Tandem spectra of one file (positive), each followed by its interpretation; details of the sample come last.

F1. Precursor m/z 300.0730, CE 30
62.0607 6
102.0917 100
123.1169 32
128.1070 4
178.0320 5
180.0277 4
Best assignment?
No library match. No confident formula. Small ions: 123.1169 C9H15+, 102.0917 C5H12NO+. RT = 437 s

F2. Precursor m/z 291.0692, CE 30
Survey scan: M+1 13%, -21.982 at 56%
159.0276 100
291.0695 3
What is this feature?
Likely formula C10H12N4O5 ([M+Na]+, ion C10H12N4NaO5+). This scan alone may not settle the call. (p = 0.70). RT = 416 s.
Structure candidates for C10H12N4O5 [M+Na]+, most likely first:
- Inosine, O=c1nc[nH]c2c1ncn2C1OC(CO)C(O)C1O (28%)
- not listed (72%)
Annotated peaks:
- 159.0276 C5H4N4NaO+
- 291.0695 C10H12N4NaO5+ precursor

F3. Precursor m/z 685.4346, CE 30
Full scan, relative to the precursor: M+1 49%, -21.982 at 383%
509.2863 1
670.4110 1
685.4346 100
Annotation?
The ion is C42H63NaO4P+. This ion alone may not settle the call. RT = 416 s

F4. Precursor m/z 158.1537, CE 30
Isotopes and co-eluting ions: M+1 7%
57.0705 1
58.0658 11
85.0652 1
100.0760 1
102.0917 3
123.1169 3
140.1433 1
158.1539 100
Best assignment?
[M+H]+ of C9H19NO, probably 2,2,6,6-Tetramethyl-4-piperidinol, CC1(C)CC(O)CC(C)(C)N1. (p = 0.77). RT = 435 s.
Structure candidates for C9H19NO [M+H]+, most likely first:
- 2,2,6,6-Tetramethyl-4-piperidinol, CC1(C)CC(O)CC(C)(C)N1 (77%)
- not listed (23%)
Annotated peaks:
- 57.0705 C4H9+
- 58.0658 C3H8N+
- 85.0652 C5H9O+
- 100.0760 C5H10NO+
- 102.0917 C5H12NO+
- 123.1169 C9H15+
- 140.1433 C9H18N+
- 158.1539 C9H20NO+ precursor

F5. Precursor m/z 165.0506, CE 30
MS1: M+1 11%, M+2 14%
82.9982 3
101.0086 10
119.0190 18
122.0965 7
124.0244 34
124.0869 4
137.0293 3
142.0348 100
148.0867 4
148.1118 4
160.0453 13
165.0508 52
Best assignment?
Reads as magnesium adduct ion (MgC6H9N2O2+). (p = 0.94). RT = 436 s

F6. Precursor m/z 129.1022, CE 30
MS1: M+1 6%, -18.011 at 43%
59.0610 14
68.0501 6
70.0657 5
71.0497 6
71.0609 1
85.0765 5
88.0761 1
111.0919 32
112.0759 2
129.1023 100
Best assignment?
Likely formula C6H12N2O ([M+H]+, ion C6H13N2O+). (p = 0.77). RT = 437 s.
Annotated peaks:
- 59.0610 C2H7N2+
- 68.0501 C4H6N+
- 70.0657 C4H8N+
- 71.0497 C4H7O+
- 85.0765 C4H9N2+
- 88.0761 C4H10NO+
- 111.0919 C6H11N2+
- 112.0759 C6H10NO+
- 129.1023 C6H13N2O+ precursor

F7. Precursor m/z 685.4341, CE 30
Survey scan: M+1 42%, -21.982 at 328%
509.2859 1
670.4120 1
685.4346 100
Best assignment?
[M+Na]+ of C42H63O4P, probably Tris(2,4-di-tert-butylphenyl)phosphate, CC(C)(C)c1ccc(OP(=O)(Oc2ccc(C(C)(C)C)cc2C(C)(C)C)Oc2ccc(C(C)(C)C)cc2C(C)(C)C)c(C(C)(C)C)c1. This ion alone may not settle the call. (p = 0.74). RT = 412 s.
Annotated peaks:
- 670.4120 C41H60NaO4P+•
- 685.4346 C42H63NaO4P+ precursor

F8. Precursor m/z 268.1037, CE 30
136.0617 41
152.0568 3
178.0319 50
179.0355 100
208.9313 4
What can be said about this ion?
[M+H]+ of C10H13N5O4; a weak lead is Adenosine, Nc1ncnc2c1ncn2C1OC(CO)C(O)C1O or something close to it. (p = 0.60) The spectrum may be mixed. RT = 417 s.
Structure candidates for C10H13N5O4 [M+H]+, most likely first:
- Adenosine, Nc1ncnc2c1ncn2C1OC(CO)C(O)C1O (37%)
- not listed (63%)
Annotated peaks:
- 136.0617 C5H6N5+

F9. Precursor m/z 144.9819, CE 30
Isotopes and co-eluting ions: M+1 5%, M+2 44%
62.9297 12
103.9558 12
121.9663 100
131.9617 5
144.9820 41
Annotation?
Likely inorganic or metal-containing ion. (p = 0.80). RT = 407 s

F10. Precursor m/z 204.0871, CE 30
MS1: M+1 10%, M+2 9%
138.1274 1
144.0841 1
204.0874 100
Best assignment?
Tentative composition C9H18NS2+. (p = 0.74). RT = 424 s.
Structure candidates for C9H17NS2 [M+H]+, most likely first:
- CC1SC(C)N2CCCCC2S1 (25%)
- not listed (75%)
Annotated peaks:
- 138.1274 C9H16N+
- 144.0841 C7H14NS+
- 204.0874 C9H18NS2+ precursor

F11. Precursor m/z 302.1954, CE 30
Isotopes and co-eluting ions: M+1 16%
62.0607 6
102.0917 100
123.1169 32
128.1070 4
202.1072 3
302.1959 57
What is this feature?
Tentatively CC1(C)CC(OC(=O)CCC(=O)O)CC(C)(C)N1CCO (C15H27NO5, [M+H]+). (p = 0.65). RT = 416 s.
Structure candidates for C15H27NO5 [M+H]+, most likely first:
- CC1(C)CC(OC(=O)CCC(=O)O)CC(C)(C)N1CCO (65%)
- CC1(C)CC(O)CC(C)(C)N1CCOC(=O)CCC(=O)O (5%)
- CCON1C(C)(C)CC(OC(=O)CCC(=O)O)CC1(C)C (4%)
- CC(O)N1C(C)(C)CC(OC(=O)CCC(=O)O)CC1(C)C (3%)
- not listed (23%)
Annotated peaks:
- 62.0607 C2H8NO+
- 102.0917 C5H12NO+
- 123.1169 C9H15+
- 302.1959 C15H28NO5+ precursor

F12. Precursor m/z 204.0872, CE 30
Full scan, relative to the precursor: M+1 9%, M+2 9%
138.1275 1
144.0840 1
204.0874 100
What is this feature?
Tentative composition C9H18NS2+. (p = 0.74). RT = 430 s.
Structure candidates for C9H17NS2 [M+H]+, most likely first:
- CC1SC(C)N2CCCCC2S1 (25%)
- not listed (75%)
Annotated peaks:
- 138.1275 C9H16N+
- 144.0840 C7H14NS+
- 204.0874 C9H18NS2+ precursor

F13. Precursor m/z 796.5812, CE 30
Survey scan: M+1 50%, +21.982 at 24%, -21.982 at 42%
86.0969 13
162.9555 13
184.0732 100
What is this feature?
Tentative composition C45H83NO8P+. Likely class: Glycerophospholipids. (p = 0.88). RT = 426 s.
Annotated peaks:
- 86.0969 C5H12N+
- 184.0732 C5H15NO4P+

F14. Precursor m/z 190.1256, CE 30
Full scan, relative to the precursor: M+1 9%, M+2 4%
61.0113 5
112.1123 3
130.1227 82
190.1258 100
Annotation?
Likely formula C9H19NOS ([M+H]+, ion C9H20NOS+). (p = 0.81). RT = 430 s.
Structure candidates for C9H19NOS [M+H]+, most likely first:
- N-(2-sulfanylethyl)heptanamide, CCCCCCC(=O)NCCS (5%)
- CC(=O)CCCCCNCCS (in silico) (5%)
- not listed (90%)
Annotated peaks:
- 61.0113 C2H5S+
- 130.1227 C7H16NO+
- 190.1258 C9H20NOS+ precursor

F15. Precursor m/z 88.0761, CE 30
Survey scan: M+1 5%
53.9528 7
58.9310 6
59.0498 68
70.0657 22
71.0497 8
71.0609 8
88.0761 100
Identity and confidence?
Tentative composition C4H10NO+. (p = 0.88). RT = 432 s.
Structure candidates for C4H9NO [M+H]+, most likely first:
- 3-ethyloxiran-2-amine, CCC1OC1N (14%)
- 3,3-dimethyloxiran-2-amine, CC1(C)OC1N (12%)
- Isobutyramide, CC(C)C(N)=O (9%)
- not listed (65%)
Annotated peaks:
- 59.0498 C3H7O+
- 70.0657 C4H8N+
- 71.0497 C4H7O+
- 88.0761 C4H10NO+ precursor

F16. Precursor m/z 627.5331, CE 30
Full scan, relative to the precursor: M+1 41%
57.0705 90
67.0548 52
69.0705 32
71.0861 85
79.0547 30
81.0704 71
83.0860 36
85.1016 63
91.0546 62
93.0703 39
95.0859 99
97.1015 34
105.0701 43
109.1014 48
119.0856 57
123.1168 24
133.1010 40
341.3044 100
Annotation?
Tentative composition C41H71O4+. (p = 0.51). RT = 419 s.
Annotated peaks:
- 57.0705 C4H9+
- 67.0548 C5H7+
- 69.0705 C5H9+
- 71.0861 C5H11+
- 79.0547 C6H7+
- 81.0704 C6H9+
- 83.0860 C6H11+
- 85.1016 C6H13+
- 91.0546 C7H7+
- 93.0703 C7H9+
- 95.0859 C7H11+
- 97.1015 C7H13+
- 105.0701 C8H9+
- 109.1014 C8H13+
- 119.0856 C9H11+
- 123.1168 C9H15+
- 133.1010 C10H13+
- 341.3044 C21H41O3+

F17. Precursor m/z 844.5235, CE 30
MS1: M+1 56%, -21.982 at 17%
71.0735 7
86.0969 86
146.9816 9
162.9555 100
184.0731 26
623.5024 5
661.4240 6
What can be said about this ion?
Probably PC 38:6, C46H80NO8P, as [M+K]+. This ion alone may not settle the call. (p = 0.90). RT = 421 s.
Annotated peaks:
- 86.0969 C5H12N+
- 162.9555 C2H5KO4P+

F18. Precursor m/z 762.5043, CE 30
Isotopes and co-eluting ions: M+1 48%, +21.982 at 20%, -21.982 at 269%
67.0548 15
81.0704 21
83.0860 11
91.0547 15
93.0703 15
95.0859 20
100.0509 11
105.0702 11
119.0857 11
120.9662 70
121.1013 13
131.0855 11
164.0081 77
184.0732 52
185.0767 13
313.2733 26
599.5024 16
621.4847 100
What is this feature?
The ion is C43H73NO8P+. This scan alone may not settle the call. RT = 394 s

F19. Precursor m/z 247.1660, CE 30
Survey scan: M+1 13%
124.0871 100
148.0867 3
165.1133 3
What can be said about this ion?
Tentative composition C12H19N6+. (p = 0.74). RT = 434 s.
Annotated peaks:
- 124.0871 C6H10N3+

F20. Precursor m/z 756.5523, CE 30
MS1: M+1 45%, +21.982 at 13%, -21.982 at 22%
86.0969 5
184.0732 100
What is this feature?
Likely formula C42H78NO8P ([M+H]+, ion C42H79NO8P+). Likely class: Glycerophospholipids. (p = 0.93). RT = 427 s.
Annotated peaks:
- 86.0969 C5H12N+
- 184.0732 C5H15NO4P+

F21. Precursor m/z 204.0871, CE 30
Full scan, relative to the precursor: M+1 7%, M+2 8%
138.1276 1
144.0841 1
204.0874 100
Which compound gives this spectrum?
Tentative composition C9H18NS2+. (p = 0.74). RT = 434 s.
Structure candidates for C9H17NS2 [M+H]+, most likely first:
- CC1SC(C)N2CCCCC2S1 (25%)
- not listed (75%)
Annotated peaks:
- 138.1276 C9H16N+
- 144.0841 C7H14NS+
- 204.0874 C9H18NS2+ precursor

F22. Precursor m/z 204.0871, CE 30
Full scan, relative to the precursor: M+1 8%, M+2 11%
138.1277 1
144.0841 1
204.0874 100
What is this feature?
Tentative composition C9H18NS2+. (p = 0.74). RT = 427 s.
Structure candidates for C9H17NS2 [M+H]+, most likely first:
- CC1SC(C)N2CCCCC2S1 (25%)
- not listed (75%)
Annotated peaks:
- 138.1277 C9H16N+
- 144.0841 C7H14NS+
- 204.0874 C9H18NS2+ precursor

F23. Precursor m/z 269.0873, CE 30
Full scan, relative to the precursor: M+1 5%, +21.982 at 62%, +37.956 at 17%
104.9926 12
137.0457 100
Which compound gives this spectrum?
[M+H]+ of C10H12N4O5, probably Inosine, O=c1nc[nH]c2c1ncn2C1OC(CO)C(O)C1O. Likely class: Purine nucleosides. (p = 0.74). RT = 428 s.
Structure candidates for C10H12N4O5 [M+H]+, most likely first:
- Inosine, O=c1nc[nH]c2c1ncn2C1OC(CO)C(O)C1O (74%)
- Allopurinol riboside, OCC1OC(n2ncc3c(O)ncnc32)C(O)C1O (8%)
- not listed (18%)
Annotated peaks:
- 137.0457 C5H5N4O+ (*n1cnc2c(=O)nc[nH]c21)

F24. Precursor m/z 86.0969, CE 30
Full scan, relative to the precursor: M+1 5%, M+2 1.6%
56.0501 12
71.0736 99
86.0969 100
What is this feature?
Tentative composition C5H12N+. (p = 0.84). RT = 435 s.
Structure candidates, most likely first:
- n,n,n-trimethylethenaminium, C=C[N+](C)(C)C as [M]+ (17%)
- diethyl(methanidylidene)azanium, [CH-]=[N+](CC)CC as [M+H]+ (7%)
- N-ethenyl-N-methylethanamine, C=CN(C)CC as [M+H]+ (3%)
- not listed (73%)
Annotated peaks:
- 56.0501 C3H6N+
- 86.0969 C5H12N+ precursor

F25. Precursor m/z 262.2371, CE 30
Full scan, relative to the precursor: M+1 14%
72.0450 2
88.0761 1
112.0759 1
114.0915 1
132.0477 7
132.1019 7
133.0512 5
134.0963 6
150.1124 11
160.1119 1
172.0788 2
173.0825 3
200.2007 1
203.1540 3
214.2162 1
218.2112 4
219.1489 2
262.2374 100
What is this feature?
[M]+ of C14H32NO3, probably tris(2-hydroxyethyl)-octylazanium, CCCCCCCC[N+](CCO)(CCO)CCO. RT = 416 s

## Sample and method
Organism or sample type: Mus musculus
Instrument: Thermo Q Exactive HF-X Orbitrap
Run details: extract: acetonitrile/methanol/water 4/4/2; method: HILIC positive mode; material: Liver; genotype: wild type; treatment: fed (control); chromatography: HILIC; Merck ZIC-HILIC (2.1x100 mm, 3.5 μm)
Dataset: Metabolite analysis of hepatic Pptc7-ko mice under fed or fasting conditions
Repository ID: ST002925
